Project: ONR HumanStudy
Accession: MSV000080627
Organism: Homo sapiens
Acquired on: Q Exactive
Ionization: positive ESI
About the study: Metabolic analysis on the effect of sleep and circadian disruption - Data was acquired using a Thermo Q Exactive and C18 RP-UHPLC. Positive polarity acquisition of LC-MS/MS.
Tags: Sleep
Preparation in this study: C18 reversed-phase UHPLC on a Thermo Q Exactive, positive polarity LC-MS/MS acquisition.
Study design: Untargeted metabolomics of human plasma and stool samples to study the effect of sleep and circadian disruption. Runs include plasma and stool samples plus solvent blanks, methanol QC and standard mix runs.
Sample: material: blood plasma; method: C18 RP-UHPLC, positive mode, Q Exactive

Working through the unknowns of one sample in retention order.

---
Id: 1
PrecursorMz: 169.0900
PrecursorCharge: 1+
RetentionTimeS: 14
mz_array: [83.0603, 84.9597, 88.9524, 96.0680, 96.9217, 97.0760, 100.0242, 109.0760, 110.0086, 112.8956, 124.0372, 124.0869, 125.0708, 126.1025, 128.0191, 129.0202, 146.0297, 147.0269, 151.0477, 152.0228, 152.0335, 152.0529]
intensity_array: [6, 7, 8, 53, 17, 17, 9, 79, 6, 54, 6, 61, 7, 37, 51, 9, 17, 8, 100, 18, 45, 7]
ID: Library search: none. Formula: undetermined.

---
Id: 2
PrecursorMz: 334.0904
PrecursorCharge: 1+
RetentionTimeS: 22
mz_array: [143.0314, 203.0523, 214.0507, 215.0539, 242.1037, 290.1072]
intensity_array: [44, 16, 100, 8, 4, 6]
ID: Likely formula C11H21NO7S ([M+Na]+, ion C11H21NNaO7S+). This scan alone may not settle the call. Confidence 0.71.
Peak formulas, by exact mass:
- m/z 214.0507 C7H13NNaO3S+
- m/z 203.0523 C6H12NaO6+
- m/z 143.0314 C4H8NaO4+

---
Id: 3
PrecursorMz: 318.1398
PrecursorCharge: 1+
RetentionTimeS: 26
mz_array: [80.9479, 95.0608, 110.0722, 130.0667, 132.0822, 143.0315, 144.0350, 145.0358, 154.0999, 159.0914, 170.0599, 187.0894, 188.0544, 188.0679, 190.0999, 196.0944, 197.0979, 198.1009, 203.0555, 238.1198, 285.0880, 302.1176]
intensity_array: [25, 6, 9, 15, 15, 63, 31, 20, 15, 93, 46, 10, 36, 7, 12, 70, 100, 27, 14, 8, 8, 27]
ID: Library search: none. Formula: undetermined. Low-mass fragments fit 159.0914 C10H11N2+, 95.0608 C5H7N2+. Possible markers: 159.0914 (tryptophan immonium).

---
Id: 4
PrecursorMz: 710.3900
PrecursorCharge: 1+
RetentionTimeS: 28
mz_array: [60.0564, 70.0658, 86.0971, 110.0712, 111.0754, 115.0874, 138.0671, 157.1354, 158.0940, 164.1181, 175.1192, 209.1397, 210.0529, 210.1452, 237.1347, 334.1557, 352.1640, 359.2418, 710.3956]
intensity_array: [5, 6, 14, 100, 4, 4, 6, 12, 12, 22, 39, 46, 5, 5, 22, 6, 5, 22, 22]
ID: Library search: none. Formula: undetermined. Low-mass fragments fit 86.0971 C5H12N+, 70.0658 C4H8N+.

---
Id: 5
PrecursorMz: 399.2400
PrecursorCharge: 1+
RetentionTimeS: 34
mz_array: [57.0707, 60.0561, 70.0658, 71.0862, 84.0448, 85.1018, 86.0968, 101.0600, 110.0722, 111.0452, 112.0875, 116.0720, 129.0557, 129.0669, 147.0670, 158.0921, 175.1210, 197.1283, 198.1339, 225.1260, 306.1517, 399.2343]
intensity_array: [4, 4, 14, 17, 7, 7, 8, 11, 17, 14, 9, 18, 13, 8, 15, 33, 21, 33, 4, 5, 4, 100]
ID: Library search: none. Formula: undetermined. Low-mass fragments fit 111.0452 C6H7O2+, 86.0968 C5H12N+, 85.1018 C6H13+, 84.0448 C4H6NO+, 71.0862 C5H11+, 70.0658 C4H8N+, 57.0707 C4H9+. Possible markers: 86.0968 (leucine or isoleucine immonium), 84.0448 (glutamate or glutamine fragment), 70.0658 (proline immonium).

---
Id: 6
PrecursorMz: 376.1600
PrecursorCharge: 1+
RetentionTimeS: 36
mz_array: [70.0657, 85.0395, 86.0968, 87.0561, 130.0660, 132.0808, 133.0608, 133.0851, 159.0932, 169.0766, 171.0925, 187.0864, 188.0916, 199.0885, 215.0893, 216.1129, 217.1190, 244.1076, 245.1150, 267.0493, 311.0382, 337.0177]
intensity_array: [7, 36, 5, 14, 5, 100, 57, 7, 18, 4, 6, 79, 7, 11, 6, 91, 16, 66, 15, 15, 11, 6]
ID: [M+H]+ of C17H21N5O5; a weak lead is NCC(=O)NC(Cc1c[nH]c2ccccc12)C(=O)NC(CC(N)=O)C(=O)O or something close to it. Confidence 0.51.
Peak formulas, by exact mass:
- m/z 244.1076 C13H14N3O2+
- m/z 216.1129 C12H14N3O+
- m/z 187.0864 C11H11N2O+
- m/z 171.0925 C11H11N2+
- m/z 169.0766 C11H9N2+
- m/z 133.0608 C4H9N2O3+
- m/z 132.0808 C9H10N+
- m/z 130.0660 C9H8N+
- m/z 87.0561 C3H7N2O+
- m/z 86.0968 C5H12N+
- m/z 85.0395 C3H5N2O+
- m/z 70.0657 C4H8N+
Candidates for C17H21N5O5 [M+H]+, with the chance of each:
- NCC(=O)NC(Cc1c[nH]c2ccccc12)C(=O)NC(CC(N)=O)C(=O)O (0.51)
- NCC(=O)NC(Cc1c[nH]c2ccccc12)C(=O)NCC(=O)NCC(=O)O (0.19)
- not listed (0.30)

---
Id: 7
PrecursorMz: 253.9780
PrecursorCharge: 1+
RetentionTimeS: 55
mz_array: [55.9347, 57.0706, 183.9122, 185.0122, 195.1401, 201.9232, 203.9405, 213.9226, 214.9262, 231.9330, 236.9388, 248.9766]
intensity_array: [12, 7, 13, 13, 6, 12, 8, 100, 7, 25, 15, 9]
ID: Reads as iron adduct ion (FeC10H11O2Cl+). Confidence 0.71.

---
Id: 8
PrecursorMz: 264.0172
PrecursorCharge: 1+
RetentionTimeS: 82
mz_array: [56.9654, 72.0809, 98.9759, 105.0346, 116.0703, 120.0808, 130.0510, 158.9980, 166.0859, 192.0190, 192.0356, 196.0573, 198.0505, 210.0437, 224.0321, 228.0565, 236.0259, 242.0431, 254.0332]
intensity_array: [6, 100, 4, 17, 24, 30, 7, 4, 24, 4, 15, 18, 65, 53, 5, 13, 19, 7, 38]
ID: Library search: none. Formula: undetermined.

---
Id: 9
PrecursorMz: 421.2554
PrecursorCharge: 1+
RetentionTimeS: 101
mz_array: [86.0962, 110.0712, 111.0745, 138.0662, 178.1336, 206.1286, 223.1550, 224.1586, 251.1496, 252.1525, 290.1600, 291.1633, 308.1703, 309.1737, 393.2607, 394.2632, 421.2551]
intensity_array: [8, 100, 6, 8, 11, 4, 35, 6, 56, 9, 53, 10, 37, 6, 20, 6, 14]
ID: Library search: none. Formula: undetermined. Losses from the precursor: CO to 393.2607. Low-mass fragments fit 86.0962 C5H12N+.

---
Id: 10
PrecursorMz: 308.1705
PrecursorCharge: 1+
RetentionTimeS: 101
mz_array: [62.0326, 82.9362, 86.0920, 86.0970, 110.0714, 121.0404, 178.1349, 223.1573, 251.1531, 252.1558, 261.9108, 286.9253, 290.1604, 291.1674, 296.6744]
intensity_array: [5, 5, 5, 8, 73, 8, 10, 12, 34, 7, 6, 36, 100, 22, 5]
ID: Likely formula C14H21N5O3 ([M+H]+, ion C14H22N5O3+). Confidence 0.90.
Peak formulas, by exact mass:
- m/z 291.1674 C14H21N5O2+•
- m/z 290.1604 C14H20N5O2+ loss of H2O
- m/z 121.0404 C6H5N2O+
- m/z 110.0714 C5H8N3+
- m/z 86.0970 C5H12N+
Candidates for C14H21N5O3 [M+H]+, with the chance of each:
- CC(C)CC1NC(=O)CNC(=O)C(Cc2cnc[nH]2)NC1=O (in silico) (0.11)
- CC(C)CC1NC(=O)C(Cc2cnc[nH]2)NC(=O)CNC1=O (in silico) (0.09)
- not listed (0.80)

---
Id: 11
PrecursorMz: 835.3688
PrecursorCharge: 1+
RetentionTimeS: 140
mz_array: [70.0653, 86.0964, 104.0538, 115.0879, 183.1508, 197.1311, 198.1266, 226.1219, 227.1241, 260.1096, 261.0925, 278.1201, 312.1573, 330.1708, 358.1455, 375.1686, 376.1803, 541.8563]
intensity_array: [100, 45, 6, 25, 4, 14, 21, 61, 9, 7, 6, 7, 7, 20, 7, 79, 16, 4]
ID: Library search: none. Formula: undetermined. Low-mass fragments fit 86.0964 C5H12N+, 70.0653 C4H8N+. Possible markers: 86.0964 (leucine or isoleucine immonium), 70.0653 (proline immonium).

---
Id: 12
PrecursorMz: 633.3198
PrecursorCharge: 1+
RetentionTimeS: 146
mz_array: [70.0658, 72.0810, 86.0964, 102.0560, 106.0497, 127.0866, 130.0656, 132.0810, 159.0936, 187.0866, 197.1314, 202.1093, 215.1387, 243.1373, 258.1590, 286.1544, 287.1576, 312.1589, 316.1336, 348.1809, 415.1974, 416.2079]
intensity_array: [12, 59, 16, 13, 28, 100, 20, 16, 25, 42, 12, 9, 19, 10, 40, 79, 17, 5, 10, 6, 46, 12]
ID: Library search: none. Formula: undetermined. Low-mass fragments fit 132.0810 C9H10N+, 130.0656 C9H8N+, 106.0497 C3H8NO3+, 102.0560 C4H8NO2+, 86.0964 C5H12N+, 72.0810 C4H10N+, 70.0658 C4H8N+. Possible markers: 130.0656 (indole methylene), 86.0964 (leucine or isoleucine immonium).

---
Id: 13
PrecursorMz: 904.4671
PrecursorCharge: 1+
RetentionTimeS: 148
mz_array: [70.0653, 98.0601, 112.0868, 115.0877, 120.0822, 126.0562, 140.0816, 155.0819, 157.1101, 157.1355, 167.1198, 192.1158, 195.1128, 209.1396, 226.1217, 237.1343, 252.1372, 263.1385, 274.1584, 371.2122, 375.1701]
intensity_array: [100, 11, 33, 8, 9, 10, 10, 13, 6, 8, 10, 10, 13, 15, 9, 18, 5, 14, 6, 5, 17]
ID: [M+H]+ of C44H61N11O10; probably [des-Arg(9)]-bradykinin, N=C(N)NCCCC(N)C(=O)N1CCCC1C(=O)N1CCCC1C(=O)NCC(=O)NC(Cc1ccccc1)C(=O)NC(CO)C(=O)N1CCCC1C(=O)NC(Cc1ccccc1)C(=O)O or a near isomer. Class: Polypeptides. Confidence 0.70.
Peak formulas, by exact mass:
- m/z 263.1385 C14H19N2O3+
- m/z 252.1372 C17H18NO+
- m/z 226.1217 C15H16NO+
- m/z 195.1128 C10H15N2O2+
- m/z 155.0819 C7H11N2O2+
- m/z 140.0816 C6H10N3O+
- m/z 115.0877 C5H11N2O+
- m/z 112.0868 C5H10N3+
- m/z 98.0601 C5H8NO+
- m/z 70.0653 C4H8N+
Candidates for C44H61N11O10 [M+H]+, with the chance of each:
- [des-Arg(9)]-bradykinin, N=C(N)NCCCC(N)C(=O)N1CCCC1C(=O)N1CCCC1C(=O)NCC(=O)NC(Cc1ccccc1)C(=O)NC(CO)C(=O)N1CCCC1C(=O)NC(Cc1ccccc1)C(=O)O (0.70)
- not listed (0.30)

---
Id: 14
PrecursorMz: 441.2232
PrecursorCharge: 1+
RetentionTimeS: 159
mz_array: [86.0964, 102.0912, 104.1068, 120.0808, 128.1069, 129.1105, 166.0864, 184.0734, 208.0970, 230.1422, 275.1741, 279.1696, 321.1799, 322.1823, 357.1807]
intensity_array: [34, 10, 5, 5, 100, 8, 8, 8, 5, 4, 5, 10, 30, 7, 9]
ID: Likely formula C21H32N2O8 ([M+H]+, ion C21H33N2O8+). Class: Carboxylic acids and derivatives. This scan alone may not settle the call. Confidence 0.83.
Peak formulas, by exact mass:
- m/z 357.1807 C20H25N2O4+ loss of CH8O4
- m/z 321.1799 C17H25N2O4+
- m/z 279.1696 C15H23N2O3+
- m/z 275.1741 C16H23N2O2+
- m/z 208.0970 C11H14NO3+
- m/z 166.0864 C9H12NO2+
- m/z 128.1069 C7H14NO+
- m/z 120.0808 C8H10N+
- m/z 104.1068 C5H14NO+
- m/z 102.0912 C5H12NO+
- m/z 86.0964 C5H12N+

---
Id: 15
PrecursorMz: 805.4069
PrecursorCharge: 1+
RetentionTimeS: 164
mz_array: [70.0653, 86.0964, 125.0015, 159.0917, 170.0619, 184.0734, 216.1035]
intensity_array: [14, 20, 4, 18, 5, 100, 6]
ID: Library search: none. Formula: undetermined. Low-mass fragments fit 86.0964 C5H12N+, 70.0653 C4H8N+.

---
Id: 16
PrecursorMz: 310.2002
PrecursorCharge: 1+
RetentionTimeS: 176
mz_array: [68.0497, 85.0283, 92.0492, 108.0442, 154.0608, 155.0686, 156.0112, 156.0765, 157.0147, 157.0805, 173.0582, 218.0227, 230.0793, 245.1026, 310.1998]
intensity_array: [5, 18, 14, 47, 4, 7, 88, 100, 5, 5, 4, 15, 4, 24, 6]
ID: Ion formula C17H28NO4+; adduct and structure open. This scan alone may not settle the call. Some main peaks are unassigned, so the spectrum may be mixed.

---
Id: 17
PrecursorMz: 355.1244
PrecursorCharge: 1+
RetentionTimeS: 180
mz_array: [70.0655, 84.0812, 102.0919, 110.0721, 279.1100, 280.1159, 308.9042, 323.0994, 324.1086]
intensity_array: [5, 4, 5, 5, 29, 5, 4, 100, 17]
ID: Likely formula C17H20N2O5 ([M+Na]+, ion C17H20N2NaO5+). Confidence 0.72.
Peak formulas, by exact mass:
- m/z 324.1086 C16H17N2NaO4+•
- m/z 323.0994 C16H16N2NaO4+ loss of CH4O
- m/z 279.1100 C15H16N2NaO2+ loss of C2H4O3
- m/z 102.0919 C5H12NO+
- m/z 84.0812 C5H10N+
- m/z 70.0655 C4H8N+

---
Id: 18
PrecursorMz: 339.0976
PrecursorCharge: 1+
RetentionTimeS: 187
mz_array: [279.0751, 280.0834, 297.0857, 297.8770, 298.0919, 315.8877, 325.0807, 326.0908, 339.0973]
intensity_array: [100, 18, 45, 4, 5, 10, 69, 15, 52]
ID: Likely formula C18H14N2O5 ([M+H]+, ion C18H15N2O5+). Confidence 0.79.
Peak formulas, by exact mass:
- m/z 339.0973 C18H15N2O5+ precursor
- m/z 326.0908 C17H14N2O5+•
- m/z 325.0807 C17H13N2O5+ loss of CH2
- m/z 297.0857 C16H13N2O4+ loss of C2H2O
- m/z 280.0834 C16H12N2O3+•
- m/z 279.0751 C16H11N2O3+ loss of C2H4O2

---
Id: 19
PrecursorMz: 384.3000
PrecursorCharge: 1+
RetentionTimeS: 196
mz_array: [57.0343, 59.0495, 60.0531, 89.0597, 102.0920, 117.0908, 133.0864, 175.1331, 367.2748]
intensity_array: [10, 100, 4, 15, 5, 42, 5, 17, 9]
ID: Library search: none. Formula: undetermined. Low-mass fragments fit 133.0864 C6H13O3+, 89.0597 C4H9O2+, 59.0495 C3H7O+, 57.0343 C3H5O+. Possible markers: 89.0597 (polyethylene glycol unit).

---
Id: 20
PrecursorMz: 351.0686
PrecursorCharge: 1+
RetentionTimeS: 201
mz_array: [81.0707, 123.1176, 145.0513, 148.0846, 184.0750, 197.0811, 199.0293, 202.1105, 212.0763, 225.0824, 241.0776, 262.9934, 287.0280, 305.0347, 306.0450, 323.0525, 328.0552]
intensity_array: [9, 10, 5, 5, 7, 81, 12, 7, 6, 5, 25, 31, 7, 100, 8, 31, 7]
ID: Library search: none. Formula: undetermined. Low-mass fragments fit 123.1176 C9H15+, 81.0707 C6H9+.

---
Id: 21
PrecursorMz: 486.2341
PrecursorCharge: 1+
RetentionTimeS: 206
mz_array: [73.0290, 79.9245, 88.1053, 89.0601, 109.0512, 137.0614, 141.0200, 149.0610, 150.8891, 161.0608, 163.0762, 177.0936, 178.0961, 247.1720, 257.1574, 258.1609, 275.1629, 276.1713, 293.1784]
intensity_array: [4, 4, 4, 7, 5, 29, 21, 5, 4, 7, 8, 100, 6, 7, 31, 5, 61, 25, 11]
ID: Ion formula C23H36NO10+; adduct and structure open. Some main peaks are unassigned, so the spectrum may be mixed.

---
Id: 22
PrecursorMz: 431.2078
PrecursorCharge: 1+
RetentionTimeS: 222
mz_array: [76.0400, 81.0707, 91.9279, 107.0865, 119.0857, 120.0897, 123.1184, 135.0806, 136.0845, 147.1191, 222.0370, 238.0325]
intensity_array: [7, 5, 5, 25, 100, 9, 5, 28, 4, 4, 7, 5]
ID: Ion formula C24H31O7+; adduct and structure open. This scan alone may not settle the call. Confidence 0.93.
Peak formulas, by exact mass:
- m/z 135.0806 C9H11O+
- m/z 119.0857 C9H11+
- m/z 107.0865 C8H11+
- m/z 81.0707 C6H9+
